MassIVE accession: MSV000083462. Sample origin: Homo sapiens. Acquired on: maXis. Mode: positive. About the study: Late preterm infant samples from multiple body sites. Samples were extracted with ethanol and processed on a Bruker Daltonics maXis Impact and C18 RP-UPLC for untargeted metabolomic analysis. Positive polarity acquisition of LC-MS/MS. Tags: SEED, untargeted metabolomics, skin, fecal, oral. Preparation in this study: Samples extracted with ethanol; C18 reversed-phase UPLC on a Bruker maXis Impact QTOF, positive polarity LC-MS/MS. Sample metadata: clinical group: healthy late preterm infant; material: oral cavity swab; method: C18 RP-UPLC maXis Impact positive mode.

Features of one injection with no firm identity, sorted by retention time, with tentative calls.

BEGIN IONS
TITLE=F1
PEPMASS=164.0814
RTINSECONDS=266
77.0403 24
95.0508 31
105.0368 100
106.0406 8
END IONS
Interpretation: Ion formula probably C8H10N3O+. Much of the strong signal is not assigned to this ion.

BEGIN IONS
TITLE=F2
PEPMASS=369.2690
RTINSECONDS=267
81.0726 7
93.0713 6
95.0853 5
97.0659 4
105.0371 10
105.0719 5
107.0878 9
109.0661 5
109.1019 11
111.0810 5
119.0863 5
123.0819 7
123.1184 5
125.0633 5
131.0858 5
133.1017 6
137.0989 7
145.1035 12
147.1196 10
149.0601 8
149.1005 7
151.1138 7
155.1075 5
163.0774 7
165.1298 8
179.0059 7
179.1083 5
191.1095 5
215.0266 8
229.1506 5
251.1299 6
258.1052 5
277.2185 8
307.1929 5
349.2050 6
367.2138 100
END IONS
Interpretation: Low-mass fragments fit 123.1184 C9H15+, 107.0878 C8H11+, 93.0713 C7H9+. Formula: undetermined. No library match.

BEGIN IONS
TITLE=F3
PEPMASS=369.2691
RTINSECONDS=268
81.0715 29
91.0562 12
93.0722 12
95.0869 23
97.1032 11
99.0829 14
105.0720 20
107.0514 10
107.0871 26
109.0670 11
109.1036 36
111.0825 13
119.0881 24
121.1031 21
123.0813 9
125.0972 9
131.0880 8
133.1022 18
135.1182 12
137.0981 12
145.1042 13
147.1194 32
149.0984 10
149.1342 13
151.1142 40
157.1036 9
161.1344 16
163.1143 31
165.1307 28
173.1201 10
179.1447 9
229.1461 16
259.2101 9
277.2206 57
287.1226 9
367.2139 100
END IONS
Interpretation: C21H37O5+; most likely C21H36O5 as [M+H]+. No structure assigned.
Peak formulas, by exact mass: m/z 277.2206 C18H29O2+ loss of C3H8O3 | m/z 259.2101 C18H27O+ | m/z 229.1461 C12H21O4+ | m/z 179.1447 C12H19O+ | m/z 173.1201 C9H17O3+ | m/z 163.1143 C11H15O+ | m/z 161.1344 C12H17+ | m/z 157.1036 C12H13+ | m/z 151.1142 C10H15O+ | m/z 149.1342 C11H17+ | m/z 149.0984 C10H13O+ | m/z 147.1194 C11H15+ | m/z 137.0981 C9H13O+ | m/z 135.1182 C10H15+ | m/z 133.1022 C10H13+ | m/z 131.0880 C10H11+ | m/z 125.0972 C8H13O+ | m/z 123.0813 C8H11O+ | m/z 121.1031 C9H13+ | m/z 119.0881 C9H11+ | m/z 111.0825 C7H11O+ | m/z 109.1036 C8H13+ | m/z 109.0670 C7H9O+ | m/z 107.0871 C8H11+ | m/z 107.0514 C7H7O+ | m/z 105.0720 C8H9+ | m/z 99.0829 C6H11O+ | m/z 97.1032 C7H13+ | m/z 95.0869 C7H11+ | m/z 93.0722 C7H9+ | m/z 91.0562 C7H7+ | m/z 81.0715 C6H9+

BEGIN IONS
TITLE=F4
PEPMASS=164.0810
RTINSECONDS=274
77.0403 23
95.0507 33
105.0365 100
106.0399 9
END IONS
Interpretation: Ion formula probably C10H11O2+. What was isolated is the M+1 isotope of that ion.

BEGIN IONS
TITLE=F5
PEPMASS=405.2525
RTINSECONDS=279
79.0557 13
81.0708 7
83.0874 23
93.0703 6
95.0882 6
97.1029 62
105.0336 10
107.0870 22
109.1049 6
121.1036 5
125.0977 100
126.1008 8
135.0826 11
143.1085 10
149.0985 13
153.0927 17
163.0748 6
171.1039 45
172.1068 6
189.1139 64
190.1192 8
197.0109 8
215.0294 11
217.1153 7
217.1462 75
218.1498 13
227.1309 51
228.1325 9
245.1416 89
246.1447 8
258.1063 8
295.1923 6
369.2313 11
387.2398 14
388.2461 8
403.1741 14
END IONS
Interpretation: Ion formula probably C20H37O8+.
Peak formulas, by exact mass: m/z 387.2398 C20H35O7+ loss of H2O | m/z 369.2313 C20H33O6+ loss of 2 H2O | m/z 295.1923 C17H27O4+ | m/z 245.1416 C12H21O5+ | m/z 227.1309 C12H19O4+ | m/z 217.1462 C11H21O4+ | m/z 189.1139 C9H17O4+ | m/z 171.1039 C9H15O3+ | m/z 163.0748 C10H11O2+ | m/z 153.0927 C9H13O2+ | m/z 149.0985 C10H13O+ | m/z 143.1085 C8H15O2+ | m/z 135.0826 C9H11O+ | m/z 125.0977 C8H13O+ | m/z 121.1036 C9H13+ | m/z 107.0870 C8H11+ | m/z 105.0336 C7H5O+ | m/z 97.1029 C7H13+ | m/z 93.0703 C7H9+ | m/z 83.0874 C6H11+ | m/z 81.0708 C6H9+ | m/z 79.0557 C6H7+

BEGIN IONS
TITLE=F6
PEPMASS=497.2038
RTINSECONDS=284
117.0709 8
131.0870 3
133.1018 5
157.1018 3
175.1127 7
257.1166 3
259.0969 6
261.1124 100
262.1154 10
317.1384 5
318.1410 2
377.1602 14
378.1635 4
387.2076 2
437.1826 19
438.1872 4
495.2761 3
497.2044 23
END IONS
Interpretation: Ion formula probably C22H34NaO11+. This scan alone may not settle the call.
Peak formulas, by exact mass: m/z 497.2044 C22H34NaO11+ precursor | m/z 317.1384 C16H22NaO5+ | m/z 175.1127 C12H15O+ | m/z 133.1018 C10H13+ | m/z 117.0709 C9H9+

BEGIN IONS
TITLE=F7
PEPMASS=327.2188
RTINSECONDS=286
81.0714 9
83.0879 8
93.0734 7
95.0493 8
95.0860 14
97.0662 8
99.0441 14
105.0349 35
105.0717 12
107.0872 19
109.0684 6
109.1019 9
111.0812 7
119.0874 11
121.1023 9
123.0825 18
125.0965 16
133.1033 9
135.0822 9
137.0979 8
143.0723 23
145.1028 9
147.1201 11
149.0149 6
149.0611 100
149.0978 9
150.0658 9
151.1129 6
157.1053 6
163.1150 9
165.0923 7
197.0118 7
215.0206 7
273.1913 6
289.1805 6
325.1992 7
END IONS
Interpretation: C18H31O5+; most likely C18H30O5 as [M+H]+. No structure assigned.
Peak formulas, by exact mass: m/z 165.0923 C10H13O2+ | m/z 151.1129 C10H15O+ | m/z 149.0978 C10H13O+ | m/z 149.0611 C9H9O2+ | m/z 145.1028 C11H13+ | m/z 143.0723 C7H11O3+ | m/z 137.0979 C9H13O+ | m/z 135.0822 C9H11O+ | m/z 133.1033 C10H13+ | m/z 125.0965 C8H13O+ | m/z 123.0825 C8H11O+ | m/z 121.1023 C9H13+ | m/z 119.0874 C9H11+ | m/z 111.0812 C7H11O+ | m/z 109.1019 C8H13+ | m/z 107.0872 C8H11+ | m/z 105.0717 C8H9+ | m/z 105.0349 C7H5O+ | m/z 99.0441 C5H7O2+ | m/z 97.0662 C6H9O+ | m/z 95.0860 C7H11+ | m/z 95.0493 C6H7O+ | m/z 83.0879 C6H11+ | m/z 81.0714 C6H9+

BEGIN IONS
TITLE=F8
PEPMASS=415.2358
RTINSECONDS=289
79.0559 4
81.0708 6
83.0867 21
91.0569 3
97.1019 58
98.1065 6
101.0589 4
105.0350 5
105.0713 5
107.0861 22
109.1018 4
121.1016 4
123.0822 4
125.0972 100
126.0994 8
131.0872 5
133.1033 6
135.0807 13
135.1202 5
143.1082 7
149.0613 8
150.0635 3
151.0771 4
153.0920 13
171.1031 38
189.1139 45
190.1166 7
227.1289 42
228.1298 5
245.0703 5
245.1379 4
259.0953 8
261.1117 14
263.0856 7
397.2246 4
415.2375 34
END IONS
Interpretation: Ion formula probably C21H35O8+.
Peak formulas, by exact mass: m/z 415.2375 C21H35O8+ precursor | m/z 397.2246 C21H33O7+ loss of H2O | m/z 245.1379 C12H21O5+ | m/z 227.1289 C12H19O4+ | m/z 189.1139 C9H17O4+ | m/z 171.1031 C9H15O3+ | m/z 153.0920 C9H13O2+ | m/z 149.0613 C9H9O2+ | m/z 143.1082 C8H15O2+ | m/z 135.0807 C9H11O+ | m/z 133.1033 C10H13+ | m/z 131.0872 C10H11+ | m/z 125.0972 C8H13O+ | m/z 121.1016 C9H13+ | m/z 109.1018 C8H13+ | m/z 107.0861 C8H11+ | m/z 105.0713 C8H9+ | m/z 105.0350 C7H5O+ | m/z 101.0589 C5H9O2+ | m/z 97.1019 C7H13+ | m/z 83.0867 C6H11+ | m/z 81.0708 C6H9+ | m/z 79.0559 C6H7+

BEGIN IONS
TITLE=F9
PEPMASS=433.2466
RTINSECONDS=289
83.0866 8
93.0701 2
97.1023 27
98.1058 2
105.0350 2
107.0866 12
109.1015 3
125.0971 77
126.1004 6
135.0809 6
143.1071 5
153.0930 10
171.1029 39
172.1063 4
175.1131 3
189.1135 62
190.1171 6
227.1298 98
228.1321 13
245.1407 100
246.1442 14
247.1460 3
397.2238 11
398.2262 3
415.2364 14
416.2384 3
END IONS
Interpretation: Probably not a sample metabolite as such: magnesium adduct ion, MgC18H39N3O5S+.

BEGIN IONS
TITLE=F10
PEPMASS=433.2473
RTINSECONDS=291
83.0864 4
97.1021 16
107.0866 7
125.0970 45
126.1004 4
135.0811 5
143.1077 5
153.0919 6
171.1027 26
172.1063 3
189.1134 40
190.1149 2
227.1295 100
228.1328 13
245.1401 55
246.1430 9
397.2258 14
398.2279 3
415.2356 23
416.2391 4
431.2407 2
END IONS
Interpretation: Probably not a sample metabolite as such: magnesium adduct ion, MgC18H39N3O5S+.

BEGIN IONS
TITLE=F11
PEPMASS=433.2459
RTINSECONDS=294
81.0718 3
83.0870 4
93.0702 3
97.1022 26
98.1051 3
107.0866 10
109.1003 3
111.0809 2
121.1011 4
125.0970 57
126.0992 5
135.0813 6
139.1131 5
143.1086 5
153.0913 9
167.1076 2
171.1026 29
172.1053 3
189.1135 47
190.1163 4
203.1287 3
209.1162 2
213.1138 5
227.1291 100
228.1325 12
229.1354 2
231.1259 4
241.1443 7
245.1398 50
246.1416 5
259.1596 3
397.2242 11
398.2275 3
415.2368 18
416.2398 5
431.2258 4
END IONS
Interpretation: Probably not a sample metabolite as such: magnesium adduct ion, MgC18H39N3O5S+.

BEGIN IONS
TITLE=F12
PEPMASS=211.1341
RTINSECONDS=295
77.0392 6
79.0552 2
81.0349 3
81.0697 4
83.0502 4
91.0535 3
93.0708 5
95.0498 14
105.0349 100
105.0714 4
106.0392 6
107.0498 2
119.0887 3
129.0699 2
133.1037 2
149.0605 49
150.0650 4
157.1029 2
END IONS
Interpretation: C12H19O3+; most likely C12H18O3 as [M+H]+. No structure assigned.
Peak formulas, by exact mass: m/z 149.0605 C9H9O2+ loss of C3H10O | m/z 105.0714 C8H9+ | m/z 105.0349 C7H5O+ | m/z 95.0498 C6H7O+ | m/z 93.0708 C7H9+ | m/z 77.0392 C6H5+

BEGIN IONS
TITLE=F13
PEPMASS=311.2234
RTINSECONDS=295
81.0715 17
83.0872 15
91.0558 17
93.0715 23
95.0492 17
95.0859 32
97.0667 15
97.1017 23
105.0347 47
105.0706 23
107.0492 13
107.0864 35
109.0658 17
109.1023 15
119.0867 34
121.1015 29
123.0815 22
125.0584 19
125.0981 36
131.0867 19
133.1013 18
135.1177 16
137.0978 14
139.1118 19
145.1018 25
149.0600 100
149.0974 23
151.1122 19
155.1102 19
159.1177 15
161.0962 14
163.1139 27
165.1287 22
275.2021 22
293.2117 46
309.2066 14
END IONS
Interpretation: Ion formula probably C18H31O4+.
Peak formulas, by exact mass: m/z 293.2117 C18H29O3+ loss of H2O | m/z 275.2021 C18H27O2+ loss of 2 H2O | m/z 165.1287 C11H17O+ | m/z 163.1139 C11H15O+ | m/z 161.0962 C11H13O+ | m/z 159.1177 C12H15+ | m/z 151.1122 C10H15O+ | m/z 149.0974 C10H13O+ | m/z 149.0600 C9H9O2+ | m/z 145.1018 C11H13+ | m/z 139.1118 C9H15O+ | m/z 137.0978 C9H13O+ | m/z 135.1177 C10H15+ | m/z 133.1013 C10H13+ | m/z 131.0867 C10H11+ | m/z 125.0981 C8H13O+ | m/z 123.0815 C8H11O+ | m/z 121.1015 C9H13+ | m/z 119.0867 C9H11+ | m/z 109.1023 C8H13+ | m/z 109.0658 C7H9O+ | m/z 107.0864 C8H11+ | m/z 107.0492 C7H7O+ | m/z 105.0706 C8H9+ | m/z 105.0347 C7H5O+ | m/z 97.1017 C7H13+ | m/z 97.0667 C6H9O+ | m/z 95.0859 C7H11+ | m/z 95.0492 C6H7O+ | m/z 93.0715 C7H9+ | m/z 91.0558 C7H7+ | m/z 83.0872 C6H11+ | m/z 81.0715 C6H9+

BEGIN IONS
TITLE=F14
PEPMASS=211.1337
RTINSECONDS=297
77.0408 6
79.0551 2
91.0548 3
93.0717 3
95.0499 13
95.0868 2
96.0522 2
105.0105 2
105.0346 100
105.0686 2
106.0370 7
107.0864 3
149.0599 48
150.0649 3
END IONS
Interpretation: C12H19O3+; most likely C12H18O3 as [M+H]+. No structure assigned.
Peak formulas, by exact mass: m/z 149.0599 C9H9O2+ loss of C3H10O | m/z 105.0346 C7H5O+ | m/z 95.0499 C6H7O+ | m/z 77.0408 C6H5+

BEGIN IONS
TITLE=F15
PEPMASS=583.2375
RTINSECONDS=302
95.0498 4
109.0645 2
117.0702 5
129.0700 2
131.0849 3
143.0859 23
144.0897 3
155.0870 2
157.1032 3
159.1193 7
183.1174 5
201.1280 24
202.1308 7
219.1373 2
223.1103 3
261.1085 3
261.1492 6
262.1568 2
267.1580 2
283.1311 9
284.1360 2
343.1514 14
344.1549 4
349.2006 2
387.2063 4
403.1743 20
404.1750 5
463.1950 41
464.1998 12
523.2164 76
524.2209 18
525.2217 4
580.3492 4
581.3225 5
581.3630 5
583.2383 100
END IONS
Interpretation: Ion formula probably C26H40NaO13+.
Peak formulas, by exact mass: m/z 583.2383 C26H40NaO13+ precursor | m/z 523.2164 C24H36NaO11+ loss of C2H4O2 | m/z 403.1743 C20H28NaO7+ | m/z 387.2063 C19H31O8+ | m/z 343.1514 C18H24NaO5+ | m/z 283.1311 C16H20NaO3+ | m/z 261.1085 C13H18NaO4+ | m/z 223.1103 C14H16NaO+ | m/z 159.1193 C12H15+ | m/z 143.0859 C11H11+ | m/z 117.0702 C9H9+ | m/z 95.0498 C6H7O+

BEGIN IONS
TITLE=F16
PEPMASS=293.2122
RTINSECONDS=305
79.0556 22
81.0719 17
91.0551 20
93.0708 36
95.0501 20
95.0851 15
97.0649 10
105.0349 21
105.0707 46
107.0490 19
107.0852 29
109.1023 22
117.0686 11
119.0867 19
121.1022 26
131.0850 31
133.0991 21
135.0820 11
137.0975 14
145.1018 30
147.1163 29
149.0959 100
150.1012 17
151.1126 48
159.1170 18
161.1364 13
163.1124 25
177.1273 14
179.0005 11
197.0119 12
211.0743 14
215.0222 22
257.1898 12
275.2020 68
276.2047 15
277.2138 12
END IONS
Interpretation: A weak lead: FA 18:4;O, C18H28O3, [M+H]+.
Peak formulas, by exact mass: m/z 275.2020 C18H27O2+ loss of H2O | m/z 257.1898 C18H25O+ loss of 2 H2O | m/z 177.1273 C12H17O+ | m/z 163.1124 C11H15O+ | m/z 159.1170 C12H15+ | m/z 151.1126 C10H15O+ | m/z 149.0959 C10H13O+ | m/z 147.1163 C11H15+ | m/z 145.1018 C11H13+ | m/z 137.0975 C9H13O+ | m/z 135.0820 C9H11O+ | m/z 131.0850 C10H11+ | m/z 121.1022 C9H13+ | m/z 119.0867 C9H11+ | m/z 109.1023 C8H13+ | m/z 107.0852 C8H11+ | m/z 107.0490 C7H7O+ | m/z 105.0707 C8H9+ | m/z 105.0349 C7H5O+ | m/z 97.0649 C6H9O+ | m/z 95.0851 C7H11+ | m/z 95.0501 C6H7O+ | m/z 93.0708 C7H9+ | m/z 91.0551 C7H7+ | m/z 81.0719 C6H9+ | m/z 79.0556 C6H7+
